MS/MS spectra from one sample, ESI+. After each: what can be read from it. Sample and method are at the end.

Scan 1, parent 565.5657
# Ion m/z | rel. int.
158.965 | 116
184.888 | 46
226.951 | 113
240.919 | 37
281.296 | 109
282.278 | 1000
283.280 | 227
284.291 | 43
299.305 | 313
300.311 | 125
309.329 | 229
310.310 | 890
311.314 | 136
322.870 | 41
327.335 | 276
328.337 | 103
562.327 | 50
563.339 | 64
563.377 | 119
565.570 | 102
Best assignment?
Ion formula probably C36H73N2O2+. The call may need more than this one scan. Confidence 0.83. RT = 619 s.
Assigned peaks: 281.296 C18H37N2+; 282.278 C18H36NO+; 299.305 C18H39N2O+; 310.310 C20H40NO+; 327.335 C20H43N2O+; 565.570 precursor
Ranked candidates for C36H72N2O2 [M+H]+: N-[2-(hexadecanoylamino)ethyl]octadecanamide, CCCCCCCCCCCCCCCCCC(=O)NCCNC(=O)CCCCCCCCCCCCCCC (0.11); CCCCCCCCCCCCCCCC(=O)NCCN(CC)C(=O)CCCCCCCCCCCCCCC (in silico) (0.05); not listed (0.84)

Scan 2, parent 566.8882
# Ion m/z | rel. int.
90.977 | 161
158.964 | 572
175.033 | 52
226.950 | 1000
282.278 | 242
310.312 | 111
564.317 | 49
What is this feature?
Reads as salt cluster ion (C8O8F12Na5+). Confidence 0.82. RT = 658 s

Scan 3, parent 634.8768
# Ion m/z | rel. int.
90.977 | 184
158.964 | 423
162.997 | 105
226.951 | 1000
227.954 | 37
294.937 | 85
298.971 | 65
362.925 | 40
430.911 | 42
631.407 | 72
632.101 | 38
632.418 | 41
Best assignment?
Likely inorganic or metal-containing ion. Confidence 0.80. RT = 719 s

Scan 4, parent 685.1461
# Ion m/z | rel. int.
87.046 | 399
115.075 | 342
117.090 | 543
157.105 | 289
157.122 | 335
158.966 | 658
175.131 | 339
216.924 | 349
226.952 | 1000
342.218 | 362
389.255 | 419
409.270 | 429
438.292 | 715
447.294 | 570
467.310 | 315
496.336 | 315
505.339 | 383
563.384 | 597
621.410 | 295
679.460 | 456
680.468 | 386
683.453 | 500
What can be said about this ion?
Likely inorganic or metal-containing ion. A better scan would help confirm this. Confidence 0.73. RT = 714 s

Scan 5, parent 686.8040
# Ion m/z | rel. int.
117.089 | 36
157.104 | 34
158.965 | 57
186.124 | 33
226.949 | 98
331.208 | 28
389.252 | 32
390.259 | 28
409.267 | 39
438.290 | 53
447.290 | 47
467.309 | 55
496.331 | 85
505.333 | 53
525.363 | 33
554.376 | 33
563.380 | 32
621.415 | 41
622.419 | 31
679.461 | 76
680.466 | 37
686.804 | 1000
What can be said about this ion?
Likely inorganic or metal-containing ion. A better scan would help confirm this. Confidence 0.72. RT = 716 s

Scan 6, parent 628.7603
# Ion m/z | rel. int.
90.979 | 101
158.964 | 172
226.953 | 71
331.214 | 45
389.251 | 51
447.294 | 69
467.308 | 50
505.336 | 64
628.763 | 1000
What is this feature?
Likely inorganic or metal-containing ion. A better scan would help confirm this. Confidence 0.78. RT = 658 s

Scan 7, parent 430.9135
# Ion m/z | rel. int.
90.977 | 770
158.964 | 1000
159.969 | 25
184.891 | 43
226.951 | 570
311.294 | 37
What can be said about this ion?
Reads as salt cluster ion (C6H6O12Na7+). Confidence 0.84. RT = 734 s

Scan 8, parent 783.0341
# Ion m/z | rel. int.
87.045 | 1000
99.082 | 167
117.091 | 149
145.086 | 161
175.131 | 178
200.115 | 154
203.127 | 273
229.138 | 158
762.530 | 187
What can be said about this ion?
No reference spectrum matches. No formula scored well. By mass alone: 145.086 C7H13O3+, 117.091 C6H13O2+. RT = 610 s

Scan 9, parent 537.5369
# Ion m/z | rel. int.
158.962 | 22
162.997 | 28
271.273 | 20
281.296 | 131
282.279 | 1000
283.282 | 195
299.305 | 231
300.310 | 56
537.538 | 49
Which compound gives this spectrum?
[M+H]+ of C34H68N2O2; a weak lead is N-[2-(hexadecanoylamino)ethyl]hexadecanamide, CCCCCCCCCCCCCCCC(=O)NCCNC(=O)CCCCCCCCCCCCCCC or something close to it. Likely class: Fatty Acyls. Confidence 0.68. RT = 702 s.
Assigned peaks: 281.296 C18H37N2+; 282.279 C18H36NO+; 299.305 C18H39N2O+; 537.538 precursor
Ranked candidates for C34H68N2O2 [M+H]+: N-[2-(hexadecanoylamino)ethyl]hexadecanamide, CCCCCCCCCCCCCCCC(=O)NCCNC(=O)CCCCCCCCCCCCCCC (0.68); not listed (0.32)

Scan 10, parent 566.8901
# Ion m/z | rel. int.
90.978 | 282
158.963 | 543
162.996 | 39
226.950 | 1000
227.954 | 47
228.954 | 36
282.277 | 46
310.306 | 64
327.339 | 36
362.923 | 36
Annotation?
Likely inorganic or metal-containing ion. Confidence 0.80. RT = 691 s

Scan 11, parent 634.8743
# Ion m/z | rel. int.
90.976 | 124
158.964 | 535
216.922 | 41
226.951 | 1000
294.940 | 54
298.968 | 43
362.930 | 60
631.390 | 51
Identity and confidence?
Likely inorganic or metal-containing ion. Confidence 0.80. RT = 684 s

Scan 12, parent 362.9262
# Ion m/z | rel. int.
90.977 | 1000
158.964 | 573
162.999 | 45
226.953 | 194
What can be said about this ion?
Likely inorganic or metal-containing ion. Confidence 0.80. RT = 713 s

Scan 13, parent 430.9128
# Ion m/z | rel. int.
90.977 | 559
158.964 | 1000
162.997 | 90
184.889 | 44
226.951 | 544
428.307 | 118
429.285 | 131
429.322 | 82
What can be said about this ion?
Reads as salt cluster ion (C6H6O12Na7+). Confidence 0.84. RT = 701 s

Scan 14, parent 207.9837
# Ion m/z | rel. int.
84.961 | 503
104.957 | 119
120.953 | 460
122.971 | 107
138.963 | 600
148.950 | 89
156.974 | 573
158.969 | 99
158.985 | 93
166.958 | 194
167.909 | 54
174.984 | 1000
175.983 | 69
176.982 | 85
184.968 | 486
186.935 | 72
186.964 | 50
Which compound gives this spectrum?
Likely inorganic or metal-containing ion. Confidence 0.80. RT = 751 s

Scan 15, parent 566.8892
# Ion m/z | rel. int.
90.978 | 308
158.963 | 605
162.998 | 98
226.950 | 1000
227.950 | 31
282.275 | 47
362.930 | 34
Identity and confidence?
Likely inorganic or metal-containing ion. Confidence 0.80. RT = 721 s

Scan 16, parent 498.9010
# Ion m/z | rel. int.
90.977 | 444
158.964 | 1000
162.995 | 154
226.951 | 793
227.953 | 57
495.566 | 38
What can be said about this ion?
Reads as salt cluster ion (C7H3O10F6Na6+). Confidence 0.96. RT = 709 s

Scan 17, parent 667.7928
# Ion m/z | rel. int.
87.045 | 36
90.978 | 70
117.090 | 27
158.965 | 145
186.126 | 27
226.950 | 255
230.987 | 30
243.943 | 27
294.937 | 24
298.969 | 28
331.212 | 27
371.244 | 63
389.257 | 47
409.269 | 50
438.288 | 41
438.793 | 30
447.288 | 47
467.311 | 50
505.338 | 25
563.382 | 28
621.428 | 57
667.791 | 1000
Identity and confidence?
Likely inorganic or metal-containing ion. A better scan would help confirm this. Confidence 0.78. RT = 695 s

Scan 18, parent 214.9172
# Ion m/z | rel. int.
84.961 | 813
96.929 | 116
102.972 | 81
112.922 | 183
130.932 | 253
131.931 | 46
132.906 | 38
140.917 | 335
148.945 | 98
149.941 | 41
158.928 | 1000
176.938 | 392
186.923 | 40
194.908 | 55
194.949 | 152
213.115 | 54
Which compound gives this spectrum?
Likely inorganic or metal-containing ion. Confidence 0.80. RT = 741 s

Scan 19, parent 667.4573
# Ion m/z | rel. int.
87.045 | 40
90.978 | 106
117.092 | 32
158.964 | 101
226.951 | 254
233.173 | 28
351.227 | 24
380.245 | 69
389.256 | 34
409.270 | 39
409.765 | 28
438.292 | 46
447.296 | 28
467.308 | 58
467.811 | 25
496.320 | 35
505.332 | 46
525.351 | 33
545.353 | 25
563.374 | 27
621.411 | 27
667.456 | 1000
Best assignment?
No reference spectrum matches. No formula scored well. By mass alone: 87.045 C4H7O2+. RT = 697 s

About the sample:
Source: Mus musculus
Mass spectrometer: maXis
Preparation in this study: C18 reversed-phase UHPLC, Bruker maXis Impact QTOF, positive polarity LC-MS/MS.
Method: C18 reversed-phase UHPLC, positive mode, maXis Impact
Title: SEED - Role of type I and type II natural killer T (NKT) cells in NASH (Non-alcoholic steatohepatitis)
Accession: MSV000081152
